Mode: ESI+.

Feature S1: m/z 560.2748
big peaks, over 25%: 203.100, 217.117, 231.096
mid-size peaks, 5 to 25%: 86.096 [C5H12N+], 168.063, 185.090, 218.120, 232.101, 245.116, 330.196
Interpretation: [M+H]+ of C27H37N5O8; a weak lead is CC(N)C(=O)N1CCCC1C(=O)NC(Cc1ccccc1)C(=O)N1CCCC1C(=O)NC(CCC(=O)O)C(=O)O or something close to it. This scan alone may not settle the call. Eluted at 128 s.
Candidates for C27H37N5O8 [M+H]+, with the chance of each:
  CC(N)C(=O)N1CCCC1C(=O)NC(Cc1ccccc1)C(=O)N1CCCC1C(=O)NC(CCC(=O)O)C(=O)O: 0.68
  not listed: 0.32

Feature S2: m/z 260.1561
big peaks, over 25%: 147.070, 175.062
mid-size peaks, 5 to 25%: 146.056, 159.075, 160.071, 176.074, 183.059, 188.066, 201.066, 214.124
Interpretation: Likely calcium adduct ion: CaC14H24N2+. Eluted at 484 s.

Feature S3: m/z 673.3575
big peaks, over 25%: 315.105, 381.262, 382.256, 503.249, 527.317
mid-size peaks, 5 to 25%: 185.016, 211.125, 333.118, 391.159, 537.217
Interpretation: Best ion formula, uncertain: C35H54NaO11+. Another ion of the same compound would help confirm this. Eluted at 294 s.

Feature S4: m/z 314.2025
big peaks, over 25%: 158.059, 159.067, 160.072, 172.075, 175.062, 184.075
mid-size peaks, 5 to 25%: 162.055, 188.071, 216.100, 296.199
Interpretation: Likely calcium adduct ion: CaC18H30N2+. Eluted at 281 s.

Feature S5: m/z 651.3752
big peaks, over 25%: 135.115 [C10H15+], 153.127 [C10H17O+], 171.138 [C10H19O2+]
mid-size peaks, 5 to 25%: 129.056 [C6H9O3+], 154.131, 172.139, 189.148 [C10H21O3+], 239.091 [C12H15O5+], 275.112 [C12H19O7+], 293.122 [C12H21O8+]
Interpretation: Best ion formula, uncertain: C35H55O11+. This scan alone may not settle the call. Eluted at 294 s.

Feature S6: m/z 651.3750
big peaks, over 25%: 153.127 [C10H17O+], 171.137 [C10H19O2+]
mid-size peaks, 5 to 25%: 85.029 [C4H5O2+], 135.116 [C10H15+], 136.121, 147.064 [C6H11O4+], 154.129, 172.137, 201.083, 239.089 [C12H15O5+]
Interpretation: Best ion formula, uncertain: C35H55O11+. Eluted at 303 s.

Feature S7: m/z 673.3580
big peaks, over 25%: 211.127, 315.106, 381.257 [C20H38NaO5+], 503.241 [C22H40NaO11+]
mid-size peaks, 5 to 25%: 263.041 [C9H11O9+], 333.102, 357.192, 527.323, 528.317, 529.354
Interpretation: Best ion formula, uncertain: C35H54NaO11+. Another ion of the same compound would help confirm this. Eluted at 288 s.

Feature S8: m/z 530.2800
big peaks, over 25%: 127.088, 229.155 [C14H22NaO+]
mid-size peaks, 5 to 25%: 155.082, 230.161, 245.122, 284.138, 286.177, 302.138, 327.123 [C17H20NaO5+], 383.227
Interpretation: Best ion formula, uncertain: C27H41NNaO8+. This spectrum alone may not be enough to confirm it. Eluted at 151 s.
Candidates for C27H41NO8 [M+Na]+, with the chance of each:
  CC(=O)OC(C)C=CC(=O)NC1CC(C)C(CC=C(C)C=CC2OC(C)(O)CC3(CO3)C2O)OC1C: 0.15
  not listed: 0.85

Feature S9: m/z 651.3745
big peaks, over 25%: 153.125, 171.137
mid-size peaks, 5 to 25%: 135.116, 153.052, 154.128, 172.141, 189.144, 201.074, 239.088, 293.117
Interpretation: Best ion formula, uncertain: C35H55O11+. This scan alone may not settle the call. Much of the strong signal is not assigned to this ion. Eluted at 292 s.

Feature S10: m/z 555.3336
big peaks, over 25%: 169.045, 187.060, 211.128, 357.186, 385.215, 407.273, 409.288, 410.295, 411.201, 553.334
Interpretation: Best ion formula, uncertain: C28H50NaO9+. What was isolated is the M+2 isotope of that ion. Eluted at 344 s.

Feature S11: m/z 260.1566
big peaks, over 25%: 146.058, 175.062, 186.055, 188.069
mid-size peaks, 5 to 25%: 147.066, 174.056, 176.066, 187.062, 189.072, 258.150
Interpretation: Likely calcium adduct ion: CaC14H24N2+. Eluted at 265 s.

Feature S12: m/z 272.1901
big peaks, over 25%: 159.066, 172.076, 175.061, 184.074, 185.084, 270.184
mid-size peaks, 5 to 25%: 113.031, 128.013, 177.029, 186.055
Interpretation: Likely magnesium adduct ion: MgC13H27N3Na+. Eluted at 288 s.

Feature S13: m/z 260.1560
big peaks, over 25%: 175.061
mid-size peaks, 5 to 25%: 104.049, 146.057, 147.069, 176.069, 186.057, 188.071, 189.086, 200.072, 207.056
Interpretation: Likely calcium adduct ion: CaC14H24N2+. Eluted at 323 s.

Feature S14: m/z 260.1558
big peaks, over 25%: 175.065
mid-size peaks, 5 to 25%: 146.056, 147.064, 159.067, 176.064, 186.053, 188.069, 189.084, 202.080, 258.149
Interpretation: Likely calcium adduct ion: CaC14H24N2+. Eluted at 474 s.

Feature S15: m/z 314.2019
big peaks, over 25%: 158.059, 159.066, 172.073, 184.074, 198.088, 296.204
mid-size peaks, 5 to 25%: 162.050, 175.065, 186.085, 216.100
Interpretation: Likely calcium adduct ion: CaC18H30N2+. Eluted at 283 s.

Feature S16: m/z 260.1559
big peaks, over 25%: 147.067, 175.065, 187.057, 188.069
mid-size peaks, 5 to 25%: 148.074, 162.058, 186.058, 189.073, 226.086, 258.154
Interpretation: Likely calcium adduct ion: CaC14H24N2+. Eluted at 296 s.

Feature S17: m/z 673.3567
big peaks, over 25%: 211.129 [C10H20NaO3+], 245.040, 315.102, 381.257 [C20H38NaO5+], 503.244, 527.316, 528.316
mid-size peaks, 5 to 25%: 182.989 [C5H4NaO6+], 187.054, 357.185
Interpretation: Best ion formula, uncertain: C35H54NaO11+. Another ion of the same compound would help confirm this. Eluted at 290 s.

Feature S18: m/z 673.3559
big peaks, over 25%: 211.131, 315.104, 333.119, 381.257 [C20H38NaO5+], 503.246, 527.331, 528.324
mid-size peaks, 5 to 25%: 288.190, 316.104, 382.277
Interpretation: Best ion formula, uncertain: C35H54NaO11+. Another ion of the same compound would help confirm this. Eluted at 298 s.

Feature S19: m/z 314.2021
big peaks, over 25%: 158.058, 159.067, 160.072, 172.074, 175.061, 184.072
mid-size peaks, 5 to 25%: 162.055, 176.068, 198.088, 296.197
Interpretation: Likely calcium adduct ion: CaC18H30N2+. Eluted at 279 s.

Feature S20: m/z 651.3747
big peaks, over 25%: 153.127 [C10H17O+], 171.138 [C10H19O2+]
mid-size peaks, 5 to 25%: 85.029 [C4H5O2+], 97.067, 107.086 [C8H11+], 111.045 [C6H7O2+], 115.081, 135.116 [C10H15+], 189.152, 275.106 [C19H15O2+]
Interpretation: Best ion formula, uncertain: C35H55O11+. This scan alone may not settle the call. Eluted at 300 s.

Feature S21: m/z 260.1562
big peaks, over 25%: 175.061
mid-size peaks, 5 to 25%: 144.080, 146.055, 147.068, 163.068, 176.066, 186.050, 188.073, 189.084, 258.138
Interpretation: Likely calcium adduct ion: CaC14H24N2+. Eluted at 300 s.

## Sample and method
Sample origin: Pseudomonas aeruginosa
Acquired on: microTOF LC
Strain: PA14
Genotype: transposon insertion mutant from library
Extract: ethyl acetate/methanol
Study: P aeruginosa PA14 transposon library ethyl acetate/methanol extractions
